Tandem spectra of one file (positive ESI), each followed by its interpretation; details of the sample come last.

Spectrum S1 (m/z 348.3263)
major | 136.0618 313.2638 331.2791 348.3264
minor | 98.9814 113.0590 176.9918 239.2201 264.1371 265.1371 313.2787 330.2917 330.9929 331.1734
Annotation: Tentative composition C23H42NO+. This scan alone may not settle the call. Eluted at 4.6 min.

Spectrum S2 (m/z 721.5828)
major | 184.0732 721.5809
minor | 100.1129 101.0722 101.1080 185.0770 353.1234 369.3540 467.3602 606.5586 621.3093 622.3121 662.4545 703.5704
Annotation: Mass differences fit H2O to 703.5704. Small ions: 101.1080 C5H13N2+, 100.1129 C6H14N+. Eluted at 4.8 min.

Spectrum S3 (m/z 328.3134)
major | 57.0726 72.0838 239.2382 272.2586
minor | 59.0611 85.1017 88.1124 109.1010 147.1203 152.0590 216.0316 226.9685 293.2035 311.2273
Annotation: Small ions: 109.1010 C8H13+, 88.1124 C5H14N+, 85.1017 C6H13+, 59.0611 C2H7N2+. Eluted at 5.1 min.

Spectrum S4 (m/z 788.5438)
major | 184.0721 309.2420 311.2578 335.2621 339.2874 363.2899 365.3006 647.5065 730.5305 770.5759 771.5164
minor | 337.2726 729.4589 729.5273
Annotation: Tentative composition C42H79NO10P+. Eluted at 5.2 min.
Annotated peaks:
771.5164 C42H76O10P+
729.5273 C40H76NO8P+•
363.2899 C23H39O3+
339.2874 C21H39O3+
337.2726 C21H37O3+
335.2621 C24H33N+•
311.2578 C19H35O3+
309.2420 C19H33O3+
184.0721 C9H12O4+•

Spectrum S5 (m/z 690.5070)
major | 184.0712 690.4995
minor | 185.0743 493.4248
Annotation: Tentative composition C37H73NO8P+. Another ion of the same compound would help confirm this. Eluted at 5.3 min.

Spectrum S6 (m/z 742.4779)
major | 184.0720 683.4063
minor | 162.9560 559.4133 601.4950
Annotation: Mass differences fit C3H9N to 683.4063. Tentative formulas, best first: C38H74KNO8P+, score 0.25. Eluted at 5.3 min.

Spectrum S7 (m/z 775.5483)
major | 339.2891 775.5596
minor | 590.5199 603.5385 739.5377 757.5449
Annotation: Tentative composition C42H80O10P+. Eluted at 5.8 min.
Annotated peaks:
339.2891 C21H39O3+

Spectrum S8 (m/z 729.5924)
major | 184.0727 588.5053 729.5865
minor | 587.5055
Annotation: Tentative composition C41H82N2O6P+. Eluted at 6.2 min.

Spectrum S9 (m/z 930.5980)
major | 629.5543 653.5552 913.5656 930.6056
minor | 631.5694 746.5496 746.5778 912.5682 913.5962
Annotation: Tentative composition C47H90NNaO13P+. Another ion of the same compound would help confirm this. Eluted at 6.3 min.
Annotated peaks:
930.6056 C47H90NNaO13P+ precursor
629.5543 C44H71NO+•

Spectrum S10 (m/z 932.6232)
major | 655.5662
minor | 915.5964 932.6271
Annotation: C49H91NO13P+; most likely C49H87O13P as [M+NH4]+. No structure assigned. Class: Glycerophospholipids. Eluted at 6.4 min.
Annotated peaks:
932.6271 C49H91NO13P+ precursor
915.5964 C49H88O13P+
655.5662 C43H75O4+

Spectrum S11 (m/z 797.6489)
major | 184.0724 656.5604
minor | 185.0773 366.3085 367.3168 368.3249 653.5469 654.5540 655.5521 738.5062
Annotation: Tentative composition C46H90N2O6P+. Eluted at 7.1 min.
Annotated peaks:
655.5521 C38H76N2O4P+
184.0724 C5H15NO4P+

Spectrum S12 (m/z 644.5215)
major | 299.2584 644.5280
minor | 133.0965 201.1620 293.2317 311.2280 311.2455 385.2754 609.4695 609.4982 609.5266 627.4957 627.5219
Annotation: Tentative composition C40H70NO5+. Eluted at 7.1 min.
Annotated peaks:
644.5280 C40H70NO5+ precursor
627.4957 C40H67O5+
385.2754 C25H37O3+
299.2584 C18H35O3+
293.2317 C15H33O5+

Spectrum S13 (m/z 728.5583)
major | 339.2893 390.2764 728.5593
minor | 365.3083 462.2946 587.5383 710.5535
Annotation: Tentatively the lipid PE O-36:3 (C41H78NO7P, [M+H]+). Eluted at 7.2 min.
Annotated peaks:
728.5593 C41H79NO7P+ precursor
587.5383 C39H71O3+
390.2764 C20H41NO4P+
339.2893 C21H39O3+

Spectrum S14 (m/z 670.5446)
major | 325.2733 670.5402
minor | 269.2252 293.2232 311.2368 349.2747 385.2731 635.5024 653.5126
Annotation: Tentative composition C42H72NO5+. This scan alone may not settle the call. Eluted at 7.3 min.
Annotated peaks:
670.5402 C42H72NO5+ precursor
653.5126 C42H69O5+
635.5024 C42H67O4+
385.2731 C25H37O3+
325.2733 C20H37O3+
311.2368 C22H31O+

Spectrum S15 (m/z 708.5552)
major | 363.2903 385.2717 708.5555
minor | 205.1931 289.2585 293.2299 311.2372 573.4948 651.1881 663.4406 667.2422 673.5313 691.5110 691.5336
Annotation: C45H74NO5+; most likely C45H70O5 as [M+NH4]+. No structure assigned. Class: Glycerolipids. This scan alone may not settle the call. Eluted at 7.5 min.
Annotated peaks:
708.5555 C45H74NO5+ precursor
385.2717 C25H37O3+
363.2903 C23H39O3+
311.2372 C22H31O+

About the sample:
Source: Homo sapiens
Study design: Lipidomics of HuH-7_Lok liver cell lines with stable overexpression or shRNA knockdown of NAFLD-associated genes such as PNPLA3, GCKR, PPP1R3B and TM6SF2. All cells were loaded with oleate-BSA before collection. The design compares modified lines with vector or non-targeting controls.
Sample: dose: 200 µM oleate for 24 h; strain: HuH-7_Lok; material: HuH-7_Lok liver cell line cells; medium: delipidated serum DMEM; genotype: TM6SF2 knockdown (shRNA); treatment: BSA-oleate
Project: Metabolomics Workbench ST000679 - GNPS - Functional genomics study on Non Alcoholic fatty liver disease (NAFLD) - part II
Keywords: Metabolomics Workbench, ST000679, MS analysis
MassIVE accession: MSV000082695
